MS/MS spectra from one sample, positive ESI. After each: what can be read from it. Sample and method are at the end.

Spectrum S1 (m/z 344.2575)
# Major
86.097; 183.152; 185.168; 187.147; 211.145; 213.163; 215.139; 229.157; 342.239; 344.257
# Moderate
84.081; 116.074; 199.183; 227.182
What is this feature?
Tentative composition C17H34N3O4+. A better scan would help confirm this. Eluted at 167 s.

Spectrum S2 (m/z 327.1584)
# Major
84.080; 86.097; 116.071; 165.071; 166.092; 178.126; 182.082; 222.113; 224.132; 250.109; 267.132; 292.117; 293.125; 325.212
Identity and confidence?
Fragments with one fitting formula: 116.071 C5H10NO2+, 86.097 C5H12N+, 84.080 C5H10N+. Possible markers: 86.097 (leucine or isoleucine immonium), 84.080 (lysine or pipecolate immonium). Formula: undetermined. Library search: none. Eluted at 167 s.

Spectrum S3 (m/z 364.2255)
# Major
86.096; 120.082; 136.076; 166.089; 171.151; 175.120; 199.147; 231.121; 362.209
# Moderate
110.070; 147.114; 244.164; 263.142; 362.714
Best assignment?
Fragments with one fitting formula: 171.151 C9H19N2O+, 120.082 C8H10N+. Possible markers: 120.082 (phenylalanine immonium). Formula: undetermined. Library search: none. Eluted at 167 s.

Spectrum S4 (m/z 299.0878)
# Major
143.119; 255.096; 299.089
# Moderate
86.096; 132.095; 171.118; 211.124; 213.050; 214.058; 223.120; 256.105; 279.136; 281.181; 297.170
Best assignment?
Fragments with one fitting formula: 143.119 C7H15N2O+, 86.096 C5H12N+. Possible markers: 86.096 (leucine or isoleucine immonium). Formula: undetermined. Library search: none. Eluted at 168 s.

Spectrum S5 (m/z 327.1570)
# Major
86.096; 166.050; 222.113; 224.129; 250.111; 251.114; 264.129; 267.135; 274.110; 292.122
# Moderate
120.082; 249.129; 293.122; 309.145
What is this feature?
Tentative composition C15H23N2O6+. Eluted at 170 s.

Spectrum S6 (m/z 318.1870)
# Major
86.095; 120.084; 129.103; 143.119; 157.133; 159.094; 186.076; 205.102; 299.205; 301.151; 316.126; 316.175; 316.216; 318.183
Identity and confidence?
Fragments with one fitting formula: 129.103 C6H13N2O+. Formula: undetermined. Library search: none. Eluted at 170 s.

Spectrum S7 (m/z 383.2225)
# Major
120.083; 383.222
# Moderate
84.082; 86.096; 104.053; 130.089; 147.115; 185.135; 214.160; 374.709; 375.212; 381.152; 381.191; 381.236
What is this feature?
Fragments with one fitting formula: 86.096 C5H12N+. Possible markers: 86.096 (leucine or isoleucine immonium). Formula: undetermined. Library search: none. Eluted at 171 s.

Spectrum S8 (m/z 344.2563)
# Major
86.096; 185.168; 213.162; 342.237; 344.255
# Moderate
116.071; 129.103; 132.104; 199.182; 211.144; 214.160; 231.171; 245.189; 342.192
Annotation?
Composition C17H34N3O4+; not identified further. A better scan would help confirm this. Eluted at 172 s.

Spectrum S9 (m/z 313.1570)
# Major
86.096 [C5H12N+]; 120.081 [C8H10N+]; 132.102 [C6H14NO2+]; 267.113 [C16H15N2O2+ (loss of C2H6O)]
# Moderate
121.081; 147.114 [C6H15N2O2+]; 221.103; 231.099; 233.133; 249.101; 294.156; 311.153; 311.252; 311.296
Which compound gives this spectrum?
[M+H]+ of C18H20N2O3; a weak lead is Phe-Phe, NC(Cc1ccccc1)C(=O)NC(Cc1ccccc1)C(=O)O or something close to it. A better scan would help confirm this. (p = 0.53). Eluted at 173 s.
Structure candidates for C18H20N2O3 [M+H]+, most likely first: Phe-Phe, NC(Cc1ccccc1)C(=O)NC(Cc1ccccc1)C(=O)O (53%) | Cc1ccc(NC(=O)NC(Cc2ccccc2)C(=O)O)cc1C (6%) | not listed (41%)

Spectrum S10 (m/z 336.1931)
# Major
86.096 [C5H12N+]; 120.081 [C8H10N+]; 131.081 [C5H11N2O2+]; 136.064 [C7H8N2O+•]; 143.118 [C7H15N2O+]; 149.062; 166.086; 171.114 [C8H15N2O2+]; 204.124 [C9H18NO4+]; 334.179
# Moderate
139.114; 148.063 [C8H8N2O+•]; 167.090; 309.152
Which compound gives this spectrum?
Tentative composition C17H26N3O4+. (p = 0.64). Eluted at 174 s.
Structure candidates for C17H25N3O4 [M+H]+, most likely first: Gly-Leu-Phe, CC(C)CC(NC(=O)CN)C(=O)NC(Cc1ccccc1)C(=O)O (21%) | Leu-Gly-Phe, CC(C)CC(N)C(=O)NCC(=O)NC(Cc1ccccc1)C(=O)O (8%) | Gly-Ile-Phe, CCC(C)C(NC(=O)CN)C(=O)NC(Cc1ccccc1)C(=O)O (6%) | Ile-Gly-Phe, CCC(C)C(N)C(=O)NCC(=O)NC(Cc1ccccc1)C(=O)O (4%) | not listed (61%)

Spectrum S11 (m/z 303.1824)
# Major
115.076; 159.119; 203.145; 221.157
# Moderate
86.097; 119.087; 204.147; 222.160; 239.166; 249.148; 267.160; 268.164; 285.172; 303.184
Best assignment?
Precursor loses 2 H2O to 267.160, CH2O2 + H2O to 239.166. Fragments with one fitting formula: 119.087 C9H11+, 115.076 C6H11O2+, 86.097 C5H12N+. Formula: undetermined. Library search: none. Eluted at 175 s.

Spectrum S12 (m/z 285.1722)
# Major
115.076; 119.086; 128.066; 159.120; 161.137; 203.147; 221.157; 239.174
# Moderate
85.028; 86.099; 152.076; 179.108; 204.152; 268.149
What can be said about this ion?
Composition C15H25O5+; not identified further. A better scan would help confirm this. Some main peaks are unassigned, so the spectrum may be mixed. Eluted at 175 s.

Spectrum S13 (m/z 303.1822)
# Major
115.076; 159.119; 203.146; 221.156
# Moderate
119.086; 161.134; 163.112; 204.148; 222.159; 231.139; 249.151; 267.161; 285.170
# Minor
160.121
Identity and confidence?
Composition C15H27O6+; not identified further. This ion alone may not settle the call. Some main peaks are unassigned, so the spectrum may be mixed. Eluted at 176 s.

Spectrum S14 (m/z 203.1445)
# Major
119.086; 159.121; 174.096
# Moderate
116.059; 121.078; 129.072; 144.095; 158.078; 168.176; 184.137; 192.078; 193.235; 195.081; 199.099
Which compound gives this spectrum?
Composition C14H19O+; not identified further. A better scan would help confirm this. Eluted at 178 s.

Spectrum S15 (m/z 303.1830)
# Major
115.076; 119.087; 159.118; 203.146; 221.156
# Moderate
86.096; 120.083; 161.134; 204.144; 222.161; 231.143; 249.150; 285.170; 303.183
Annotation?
Precursor loses 3 H2O to 249.150. Fragments with one fitting formula: 159.118 C12H15+. Formula: undetermined. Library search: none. Eluted at 179 s.

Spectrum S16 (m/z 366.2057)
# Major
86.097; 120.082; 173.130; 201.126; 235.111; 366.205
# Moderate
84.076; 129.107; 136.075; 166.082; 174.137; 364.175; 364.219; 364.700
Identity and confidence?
Composition C18H28N3O5+; not identified further. A better scan would help confirm this. Eluted at 179 s.

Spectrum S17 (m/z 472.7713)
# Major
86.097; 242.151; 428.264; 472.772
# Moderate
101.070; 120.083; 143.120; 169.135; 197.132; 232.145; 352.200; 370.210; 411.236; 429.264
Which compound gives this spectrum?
Fragments with one fitting formula: 86.097 C5H12N+. Possible markers: 86.097 (leucine or isoleucine immonium). Formula: undetermined. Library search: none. Eluted at 180 s.

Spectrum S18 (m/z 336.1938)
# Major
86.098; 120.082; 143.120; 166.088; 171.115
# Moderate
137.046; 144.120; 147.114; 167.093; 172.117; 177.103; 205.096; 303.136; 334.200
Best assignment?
Tentative composition C17H26N3O4+. Eluted at 180 s.

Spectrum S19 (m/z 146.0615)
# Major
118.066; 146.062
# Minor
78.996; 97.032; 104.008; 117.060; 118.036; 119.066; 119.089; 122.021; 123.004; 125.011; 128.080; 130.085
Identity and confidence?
Precursor loses CO to 118.066. Fragments with one fitting formula: 118.066 C8H8N+. Formula: undetermined. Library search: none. Eluted at 181 s.

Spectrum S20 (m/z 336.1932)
# Major
84.081 [C5H10N+]; 86.097 [C5H12N+]; 120.082 [C8H10N+]; 143.119 [C7H15N2O+]; 166.088 [C9H12NO2+]; 171.114 [C8H15N2O2+]; 336.189 [C17H26N3O4+ (precursor)]
# Moderate
87.101; 172.118; 175.119; 178.134 [C10H16N3+]; 317.193; 334.175; 334.208
Best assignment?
Likely formula C17H25N3O4 ([M+H]+, ion C17H26N3O4+). (p = 0.81). Eluted at 181 s.
Structure candidates for C17H25N3O4 [M+H]+, most likely first: Gly-Leu-Phe, CC(C)CC(NC(=O)CN)C(=O)NC(Cc1ccccc1)C(=O)O (31%) | Leu-Gly-Phe, CC(C)CC(N)C(=O)NCC(=O)NC(Cc1ccccc1)C(=O)O (12%) | Ala-Val-Phe, CC(N)C(=O)NC(C(=O)NC(Cc1ccccc1)C(=O)O)C(C)C (11%) | Gly-Ile-Phe, CCC(C)C(NC(=O)CN)C(=O)NC(Cc1ccccc1)C(=O)O (8%) | Ile-Gly-Phe, CCC(C)C(N)C(=O)NCC(=O)NC(Cc1ccccc1)C(=O)O (4%) | not listed (34%)

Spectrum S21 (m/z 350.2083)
# Major
86.097 [C5H12N+]; 120.081 [C8H10N+]; 157.132; 185.129 [C9H17N2O2+]
# Moderate
164.108 [C10H14NO+]; 166.085; 191.127; 205.105; 219.114 [C12H15N2O2+]; 279.172 [C15H23N2O3+ (loss of C3H5NO)]; 329.217; 332.211; 348.159; 348.216
What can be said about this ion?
Likely formula C18H27N3O4 ([M+H]+, ion C18H28N3O4+). (p = 0.81). Eluted at 181 s.
Structure candidates for C18H27N3O4 [M+H]+, most likely first: Ala-Leu-Phe, CC(C)CC(NC(=O)C(C)N)C(=O)NC(Cc1ccccc1)C(=O)O (15%) | Leu-Ala-Phe, CC(C)CC(N)C(=O)NC(C)C(=O)NC(Cc1ccccc1)C(=O)O (10%) | Ala-Phe-Leu, CC(C)CC(NC(=O)C(Cc1ccccc1)NC(=O)C(C)N)C(=O)O (4%) | Ile-Ala-Phe, CCC(C)C(N)C(=O)NC(C)C(=O)NC(Cc1ccccc1)C(=O)O (4%) | not listed (67%)

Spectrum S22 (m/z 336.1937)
# Major
86.095; 120.082 [C8H10N+]; 143.119 [C7H15N2O+]; 166.089; 171.113 [C8H15N2O2+]
# Moderate
87.099; 110.072 [C5H8N3+]; 117.077; 147.116; 216.103 [C13H14NO2+]; 263.168; 317.146; 334.213; 336.192 [C17H26N3O4+ (precursor)]
Which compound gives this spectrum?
Tentative composition C17H26N3O4+. (p = 0.62). Eluted at 182 s.
Structure candidates for C17H25N3O4 [M+H]+, most likely first: Gly-Leu-Phe, CC(C)CC(NC(=O)CN)C(=O)NC(Cc1ccccc1)C(=O)O (31%) | Leu-Gly-Phe, CC(C)CC(N)C(=O)NCC(=O)NC(Cc1ccccc1)C(=O)O (8%) | Gly-Ile-Phe, CCC(C)C(NC(=O)CN)C(=O)NC(Cc1ccccc1)C(=O)O (4%) | not listed (57%)

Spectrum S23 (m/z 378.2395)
# Major
86.096 [C5H12N+]; 120.081 [C8H10N+]; 185.166 [C10H21N2O+]; 213.161 [C11H21N2O2+]; 378.239 [C20H32N3O4+ (precursor)]
# Moderate
84.081 [C5H10N+]; 129.103 [C6H13N2O+]; 166.089; 183.154; 215.144 [C15H19O+]; 245.132 [C19H17+]; 263.143; 332.202; 376.218
Annotation?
Likely formula C20H31N3O4 ([M+H]+, ion C20H32N3O4+). (p = 0.80). Eluted at 182 s.
Structure candidates for C20H31N3O4 [M+H]+, most likely first: Ile-Val-Phe, CCC(C)C(N)C(=O)NC(C(=O)NC(Cc1ccccc1)C(=O)O)C(C)C (14%) | Leu-Val-Phe, CC(C)CC(N)C(=O)NC(C(=O)NC(Cc1ccccc1)C(=O)O)C(C)C (12%) | Val-Leu-Phe, CC(C)CC(NC(=O)C(N)C(C)C)C(=O)NC(Cc1ccccc1)C(=O)O (11%) | Val-Ile-Phe, CCC(C)C(NC(=O)C(N)C(C)C)C(=O)NC(Cc1ccccc1)C(=O)O (9%) | not listed (54%)

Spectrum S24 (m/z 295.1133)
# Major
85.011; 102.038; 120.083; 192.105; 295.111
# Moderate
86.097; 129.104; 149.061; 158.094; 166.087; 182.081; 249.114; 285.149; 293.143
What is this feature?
Composition C14H19N2O3S+; not identified further. A better scan would help confirm this. Eluted at 182 s.

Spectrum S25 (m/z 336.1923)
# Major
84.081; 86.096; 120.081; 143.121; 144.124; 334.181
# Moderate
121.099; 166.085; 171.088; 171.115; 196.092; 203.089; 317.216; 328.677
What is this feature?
Tentative composition C17H26N3O4+. Eluted at 183 s.

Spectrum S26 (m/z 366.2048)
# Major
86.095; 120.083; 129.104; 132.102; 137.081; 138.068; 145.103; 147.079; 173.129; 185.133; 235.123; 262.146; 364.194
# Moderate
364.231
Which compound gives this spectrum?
Composition C18H28N3O5+; not identified further. A better scan would help confirm this. Eluted at 184 s.

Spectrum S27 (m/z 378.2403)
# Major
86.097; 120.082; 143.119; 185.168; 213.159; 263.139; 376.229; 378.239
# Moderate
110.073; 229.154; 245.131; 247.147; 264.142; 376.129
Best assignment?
Tentative composition C20H32N3O4+. Eluted at 186 s.

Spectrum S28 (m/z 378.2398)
# Major
86.096 [C5H12N+]; 143.123; 185.167; 213.163 [C16H21+]; 376.225; 378.236 [C20H32N3O4+ (precursor)]
# Moderate
84.082 [C5H10N+]; 120.084; 166.089; 175.120; 180.106; 214.162; 279.173 [C15H23N2O3+ (loss of C5H9NO)]; 376.189
Best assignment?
Likely formula C20H31N3O4 ([M+H]+, ion C20H32N3O4+). (p = 0.80). Eluted at 190 s.
Structure candidates for C20H31N3O4 [M+H]+, most likely first: Leu-Val-Phe, CC(C)CC(N)C(=O)NC(C(=O)NC(Cc1ccccc1)C(=O)O)C(C)C (13%) | Val-Ile-Phe, CCC(C)C(NC(=O)C(N)C(C)C)C(=O)NC(Cc1ccccc1)C(=O)O (10%) | Ile-Val-Phe, CCC(C)C(N)C(=O)NC(C(=O)NC(Cc1ccccc1)C(=O)O)C(C)C (8%) | Val-Leu-Phe, CC(C)CC(NC(=O)C(N)C(C)C)C(=O)NC(Cc1ccccc1)C(=O)O (7%) | CCCC(N)C(=O)NC(C(=O)NC(Cc1ccccc1)C(=O)O)C(C)CC (in silico) (3%) | not listed (59%)

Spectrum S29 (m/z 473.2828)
# Major
86.096 [C5H12N+]; 120.081 [C8H10N+]; 143.120; 171.115; 173.130 [C8H17N2O2+]; 314.695; 318.183 [C19H26O4+•]; 388.229 [C18H34N3O4S+ (loss of C4H7NO)]; 388.732; 473.285 [C22H41N4O5S+ (precursor)]
# Moderate
129.105; 175.121; 185.094 [C11H11N3+•]; 298.175 [C20H26S+•]
Which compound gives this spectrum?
Tentative composition C22H41N4O5S+. A better scan would help confirm this. (p = 0.65). Eluted at 191 s.

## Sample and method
Sample origin: Mus musculus
Instrument: maXis
Preparation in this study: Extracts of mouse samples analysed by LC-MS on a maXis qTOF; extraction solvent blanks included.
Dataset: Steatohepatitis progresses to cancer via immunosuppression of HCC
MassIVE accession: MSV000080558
